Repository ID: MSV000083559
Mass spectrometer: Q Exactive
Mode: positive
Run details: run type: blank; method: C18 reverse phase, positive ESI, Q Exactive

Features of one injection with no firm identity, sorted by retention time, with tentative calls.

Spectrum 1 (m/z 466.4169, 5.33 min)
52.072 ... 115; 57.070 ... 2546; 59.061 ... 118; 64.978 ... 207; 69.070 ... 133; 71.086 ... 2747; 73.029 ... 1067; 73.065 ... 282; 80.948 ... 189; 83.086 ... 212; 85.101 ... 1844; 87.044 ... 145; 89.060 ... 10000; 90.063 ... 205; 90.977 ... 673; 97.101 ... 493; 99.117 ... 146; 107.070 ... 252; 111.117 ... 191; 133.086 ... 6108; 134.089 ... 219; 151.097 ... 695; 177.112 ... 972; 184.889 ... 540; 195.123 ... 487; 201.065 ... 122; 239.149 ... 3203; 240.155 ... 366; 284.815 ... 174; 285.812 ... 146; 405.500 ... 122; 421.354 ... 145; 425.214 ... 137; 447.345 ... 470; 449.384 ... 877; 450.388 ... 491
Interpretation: Small ions: 89.060 C4H9O2+, 85.101 C6H13+, 73.029 C3H5O2+, 71.086 C5H11+, 57.070 C4H9+. Formula: undetermined. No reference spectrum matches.

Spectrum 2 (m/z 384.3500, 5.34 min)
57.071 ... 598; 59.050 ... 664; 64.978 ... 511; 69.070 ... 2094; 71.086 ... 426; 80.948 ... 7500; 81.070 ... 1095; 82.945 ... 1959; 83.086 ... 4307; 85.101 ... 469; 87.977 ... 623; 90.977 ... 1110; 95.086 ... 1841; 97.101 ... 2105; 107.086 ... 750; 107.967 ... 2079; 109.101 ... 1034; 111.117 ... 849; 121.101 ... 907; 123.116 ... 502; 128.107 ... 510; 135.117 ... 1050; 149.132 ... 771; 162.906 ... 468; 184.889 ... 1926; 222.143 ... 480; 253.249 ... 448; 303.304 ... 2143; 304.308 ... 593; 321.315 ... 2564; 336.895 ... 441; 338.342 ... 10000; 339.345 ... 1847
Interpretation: Tentative composition C23H46NO3+.
Fragment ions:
- 57.071: C4H9+
- 59.050: C3H7O+
- 69.070: C5H9+
- 71.086: C5H11+
- 81.070: C6H9+
- 83.086: C6H11+
- 85.101: C6H13+
- 95.086: C7H11+
- 97.101: C7H13+
- 107.086: C8H11+
- 109.101: C8H13+
- 111.117: C8H15+
- 121.101: C9H13+
- 123.116: C9H15+
- 128.107: C7H14NO+
- 135.117: C10H15+
- 149.132: C11H17+
- 303.304: C22H39+ (loss of CH7NO3)
- 321.315: C22H41O+ (loss of CH5NO2)
- 338.342: C22H44NO+ (loss of CH2O2)

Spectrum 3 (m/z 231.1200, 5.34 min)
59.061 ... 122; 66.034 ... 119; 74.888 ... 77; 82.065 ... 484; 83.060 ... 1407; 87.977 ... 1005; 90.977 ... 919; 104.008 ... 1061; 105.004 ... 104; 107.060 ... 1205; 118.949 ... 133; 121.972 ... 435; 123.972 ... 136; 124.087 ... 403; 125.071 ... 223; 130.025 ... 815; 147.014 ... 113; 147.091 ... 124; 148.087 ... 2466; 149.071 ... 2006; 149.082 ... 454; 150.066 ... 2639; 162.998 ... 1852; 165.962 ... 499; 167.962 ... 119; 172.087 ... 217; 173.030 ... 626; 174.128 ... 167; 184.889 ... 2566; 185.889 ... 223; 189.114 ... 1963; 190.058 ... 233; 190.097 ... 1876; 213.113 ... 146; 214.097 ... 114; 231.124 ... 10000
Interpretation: Small ions: 107.060 C6H7N2+, 83.060 C4H7N2+, 82.065 C5H8N+. Formula: undetermined. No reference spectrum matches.

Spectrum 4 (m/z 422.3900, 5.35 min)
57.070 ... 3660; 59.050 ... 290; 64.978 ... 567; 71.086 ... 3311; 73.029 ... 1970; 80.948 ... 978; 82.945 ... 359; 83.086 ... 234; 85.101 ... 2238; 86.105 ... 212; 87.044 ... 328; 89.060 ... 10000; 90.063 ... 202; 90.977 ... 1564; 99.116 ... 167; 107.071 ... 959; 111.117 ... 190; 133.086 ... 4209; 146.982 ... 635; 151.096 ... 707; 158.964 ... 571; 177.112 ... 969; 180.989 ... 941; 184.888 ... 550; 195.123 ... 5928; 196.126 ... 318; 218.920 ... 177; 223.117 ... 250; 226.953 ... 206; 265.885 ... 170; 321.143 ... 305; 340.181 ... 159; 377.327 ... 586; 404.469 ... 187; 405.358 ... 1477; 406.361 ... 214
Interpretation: Small ions: 107.071 C4H11O3+, 89.060 C4H9O2+, 85.101 C6H13+, 73.029 C3H5O2+, 71.086 C5H11+, 57.070 C4H9+. Formula: undetermined. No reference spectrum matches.

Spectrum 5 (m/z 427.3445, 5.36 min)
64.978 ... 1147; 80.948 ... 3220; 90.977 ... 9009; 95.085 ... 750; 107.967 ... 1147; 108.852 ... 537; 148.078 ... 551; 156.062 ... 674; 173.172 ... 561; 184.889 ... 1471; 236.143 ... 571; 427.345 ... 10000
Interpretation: Tentative composition C25H47O5+. This scan alone may not settle the call. Some main peaks are unassigned, so the spectrum may be mixed.

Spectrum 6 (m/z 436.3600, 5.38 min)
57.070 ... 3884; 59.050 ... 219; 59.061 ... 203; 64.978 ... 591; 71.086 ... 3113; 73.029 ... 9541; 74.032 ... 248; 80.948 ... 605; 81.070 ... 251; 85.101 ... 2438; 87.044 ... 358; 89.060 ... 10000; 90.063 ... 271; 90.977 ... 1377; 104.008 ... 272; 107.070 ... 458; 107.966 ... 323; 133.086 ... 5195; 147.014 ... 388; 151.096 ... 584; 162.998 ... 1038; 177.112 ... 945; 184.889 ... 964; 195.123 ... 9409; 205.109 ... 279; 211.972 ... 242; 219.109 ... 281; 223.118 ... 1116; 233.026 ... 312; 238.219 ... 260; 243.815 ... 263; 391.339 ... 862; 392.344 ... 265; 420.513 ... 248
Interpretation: Ion C23H50NO6+, likely [M+NH4]+ of C23H46O6; structure open. Class: Carboxylic acids and derivatives.
Candidates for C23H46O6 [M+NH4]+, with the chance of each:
- CCCCCCCCCCCCCCOCCOCCOCCOCCOC=O (in silico) (21%)
- not listed (79%)
Fragment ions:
- 57.070: C4H9+
- 71.086: C5H11+
- 73.029: C3H5O2+
- 85.101: C6H13+
- 107.070: C4H11O3+
- 151.096: C6H15O4+
- 195.123: C8H19O5+
- 223.118: C9H19O6+

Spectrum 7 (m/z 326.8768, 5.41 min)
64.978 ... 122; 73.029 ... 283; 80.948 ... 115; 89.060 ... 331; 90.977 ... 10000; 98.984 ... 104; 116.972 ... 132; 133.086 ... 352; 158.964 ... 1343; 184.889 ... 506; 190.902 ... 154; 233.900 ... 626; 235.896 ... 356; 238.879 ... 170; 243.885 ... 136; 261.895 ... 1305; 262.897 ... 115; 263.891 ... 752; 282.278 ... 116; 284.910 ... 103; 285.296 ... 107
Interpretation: Reads as inorganic or metal-containing ion.

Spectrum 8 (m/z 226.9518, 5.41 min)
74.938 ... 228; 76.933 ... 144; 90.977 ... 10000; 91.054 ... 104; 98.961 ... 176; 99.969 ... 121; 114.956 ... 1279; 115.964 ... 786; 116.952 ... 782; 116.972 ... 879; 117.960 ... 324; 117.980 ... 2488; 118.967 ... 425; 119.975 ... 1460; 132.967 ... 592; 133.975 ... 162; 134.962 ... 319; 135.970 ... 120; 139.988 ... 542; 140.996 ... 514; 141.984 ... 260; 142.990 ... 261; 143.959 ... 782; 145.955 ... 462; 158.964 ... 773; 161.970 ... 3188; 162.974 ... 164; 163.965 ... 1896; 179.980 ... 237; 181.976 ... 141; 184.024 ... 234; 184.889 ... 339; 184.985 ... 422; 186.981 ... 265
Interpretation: Reads as inorganic or metal-containing ion.

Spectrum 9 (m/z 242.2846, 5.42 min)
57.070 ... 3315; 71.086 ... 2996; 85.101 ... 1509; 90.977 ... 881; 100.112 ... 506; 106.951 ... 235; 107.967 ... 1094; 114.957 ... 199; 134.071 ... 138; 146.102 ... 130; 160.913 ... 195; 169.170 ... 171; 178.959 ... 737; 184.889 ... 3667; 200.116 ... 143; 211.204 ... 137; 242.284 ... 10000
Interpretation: The ion is C16H36N+. Class: Organonitrogen compounds. This scan alone may not settle the call.
Fragment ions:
- 57.070: C4H9+
- 71.086: C5H11+
- 85.101: C6H13+
- 100.112: C6H14N+
- 242.284: C16H36N+ precursor

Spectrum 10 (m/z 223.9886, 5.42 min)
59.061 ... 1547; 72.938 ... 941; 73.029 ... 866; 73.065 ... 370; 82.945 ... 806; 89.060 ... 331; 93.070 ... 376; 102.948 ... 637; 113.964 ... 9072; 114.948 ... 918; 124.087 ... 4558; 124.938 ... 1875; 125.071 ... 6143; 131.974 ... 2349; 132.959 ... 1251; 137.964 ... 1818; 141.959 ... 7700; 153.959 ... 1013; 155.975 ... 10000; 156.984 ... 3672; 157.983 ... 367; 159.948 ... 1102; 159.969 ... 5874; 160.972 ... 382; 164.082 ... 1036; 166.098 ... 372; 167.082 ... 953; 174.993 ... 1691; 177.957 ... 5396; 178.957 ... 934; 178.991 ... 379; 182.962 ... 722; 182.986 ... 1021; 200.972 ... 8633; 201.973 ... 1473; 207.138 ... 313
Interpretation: Reads as inorganic or metal-containing ion.

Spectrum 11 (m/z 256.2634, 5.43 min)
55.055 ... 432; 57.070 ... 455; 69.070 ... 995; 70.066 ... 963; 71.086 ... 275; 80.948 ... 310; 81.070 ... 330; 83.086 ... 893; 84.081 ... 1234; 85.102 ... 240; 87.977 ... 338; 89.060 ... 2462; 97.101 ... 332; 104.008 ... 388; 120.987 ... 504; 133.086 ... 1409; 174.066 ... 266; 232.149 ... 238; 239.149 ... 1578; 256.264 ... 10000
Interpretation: Tentative composition C16H34NO+.

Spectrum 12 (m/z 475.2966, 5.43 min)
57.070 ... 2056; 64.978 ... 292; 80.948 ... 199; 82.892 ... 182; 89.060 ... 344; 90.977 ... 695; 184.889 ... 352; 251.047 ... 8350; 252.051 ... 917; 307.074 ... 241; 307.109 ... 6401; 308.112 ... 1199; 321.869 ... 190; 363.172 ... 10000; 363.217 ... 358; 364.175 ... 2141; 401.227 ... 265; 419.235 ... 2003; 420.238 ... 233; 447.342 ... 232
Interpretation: Ion C28H44O4P+, likely [M+H]+ of C28H43O4P; structure open. Class: Organic phosphoric acids and derivatives.
Candidates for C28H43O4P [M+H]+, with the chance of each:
- bis(2,4-ditert-butylphenyl) hydrogen phosphate, CC(C)(C)c1ccc(OP(=O)(O)Oc2ccc(C(C)(C)C)cc2C(C)(C)C)c(C(C)(C)C)c1 (30%)
- bis(2,6-ditert-butylphenyl) hydrogen phosphate, CC(C)(C)c1cccc(C(C)(C)C)c1OP(=O)(O)Oc1c(C(C)(C)C)cccc1C(C)(C)C (7%)
- CC(C)(C)CC(C)(C)c1ccc(OP(=O)(O)Oc2ccc(C(C)(C)CC(C)(C)C)cc2)cc1 (4%)
- bis(3,5-ditert-butylphenyl) hydrogen phosphate, CC(C)(C)c1cc(OP(=O)(O)Oc2cc(C(C)(C)C)cc(C(C)(C)C)c2)cc(C(C)(C)C)c1 (3%)
- not listed (56%)
Fragment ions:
- 57.070: C4H9+
- 251.047: C12H12O4P+
- 307.109: C16H20O4P+
- 363.172: C20H28O4P+
- 419.235: C24H36O4P+ (loss of C4H8)

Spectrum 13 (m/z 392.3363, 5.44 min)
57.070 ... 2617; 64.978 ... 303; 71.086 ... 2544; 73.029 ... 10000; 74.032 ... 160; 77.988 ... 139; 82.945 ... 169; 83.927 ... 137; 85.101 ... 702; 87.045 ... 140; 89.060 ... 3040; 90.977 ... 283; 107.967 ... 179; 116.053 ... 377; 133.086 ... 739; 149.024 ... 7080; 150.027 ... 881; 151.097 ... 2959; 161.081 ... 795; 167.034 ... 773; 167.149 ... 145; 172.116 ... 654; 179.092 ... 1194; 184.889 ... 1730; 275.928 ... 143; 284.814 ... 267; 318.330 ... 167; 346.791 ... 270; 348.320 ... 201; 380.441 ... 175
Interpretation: Ion C21H46NO5+, likely [M+NH4]+ of C21H42O5; structure open.
Candidates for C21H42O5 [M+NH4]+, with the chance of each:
- CCCCCCCCCCCCCCOCCOCCOCCOC=O (in silico) (19%)
- not listed (81%)
Fragment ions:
- 57.070: C4H9+
- 71.086: C5H11+
- 73.029: C3H5O2+
- 85.101: C6H13+
- 151.097: C6H15O4+
- 161.081: C7H13O4+
- 179.092: C7H15O5+

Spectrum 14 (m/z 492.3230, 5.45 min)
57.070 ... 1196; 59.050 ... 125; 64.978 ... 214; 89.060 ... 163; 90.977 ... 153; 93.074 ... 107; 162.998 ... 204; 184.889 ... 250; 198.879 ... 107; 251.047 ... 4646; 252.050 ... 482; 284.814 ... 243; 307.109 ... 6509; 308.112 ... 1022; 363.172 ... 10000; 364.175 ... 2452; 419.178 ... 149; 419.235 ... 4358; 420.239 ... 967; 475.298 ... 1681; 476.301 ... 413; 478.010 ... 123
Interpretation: Tentatively bis(2,4-ditert-butylphenyl) hydrogen phosphate, CC(C)(C)c1ccc(OP(=O)(O)Oc2ccc(C(C)(C)C)cc2C(C)(C)C)c(C(C)(C)C)c1 (C28H43O4P, [M+NH4]+). Class: Organic phosphoric acids and derivatives.
Candidates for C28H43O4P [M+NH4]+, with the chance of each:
- bis(2,4-ditert-butylphenyl) hydrogen phosphate, CC(C)(C)c1ccc(OP(=O)(O)Oc2ccc(C(C)(C)C)cc2C(C)(C)C)c(C(C)(C)C)c1 (64%)
- bis(2,6-ditert-butylphenyl) hydrogen phosphate, CC(C)(C)c1cccc(C(C)(C)C)c1OP(=O)(O)Oc1c(C(C)(C)C)cccc1C(C)(C)C (4%)
- bis(3,5-ditert-butylphenyl) hydrogen phosphate, CC(C)(C)c1cc(OP(=O)(O)Oc2cc(C(C)(C)C)cc(C(C)(C)C)c2)cc(C(C)(C)C)c1 (3%)
- not listed (29%)
Fragment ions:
- 57.070: C4H9+
- 251.047: C12H12O4P+
- 307.109: C16H20O4P+
- 363.172: C20H28O4P+
- 419.235: C24H36O4P+ (loss of C4H11N)
- 475.298: C28H44O4P+ (loss of NH3)

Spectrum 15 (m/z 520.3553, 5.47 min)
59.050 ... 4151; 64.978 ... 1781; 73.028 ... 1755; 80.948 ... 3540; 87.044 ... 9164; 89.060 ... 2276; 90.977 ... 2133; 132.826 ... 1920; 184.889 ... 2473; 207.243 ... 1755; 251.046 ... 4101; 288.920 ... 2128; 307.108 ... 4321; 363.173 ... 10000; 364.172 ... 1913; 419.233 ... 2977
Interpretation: Tentative composition C30H51NO4P+. This scan alone may not settle the call.

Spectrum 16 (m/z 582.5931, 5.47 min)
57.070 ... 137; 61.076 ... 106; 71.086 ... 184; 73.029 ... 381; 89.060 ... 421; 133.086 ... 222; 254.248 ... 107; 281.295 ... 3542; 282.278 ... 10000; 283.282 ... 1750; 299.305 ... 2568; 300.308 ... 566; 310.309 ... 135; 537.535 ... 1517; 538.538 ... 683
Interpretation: Ion C36H76N3O2+, likely [M+NH4]+ of C36H72N2O2; structure open.
Candidates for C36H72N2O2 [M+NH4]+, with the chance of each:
- N-[2-(hexadecanoylamino)ethyl]octadecanamide, CCCCCCCCCCCCCCCCCC(=O)NCCNC(=O)CCCCCCCCCCCCCCC (63%)
- not listed (37%)
Fragment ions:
- 281.295: C18H37N2+
- 282.278: C18H36NO+
- 299.305: C18H39N2O+
- 537.535: C34H69N2O2+ (loss of C2H7N)
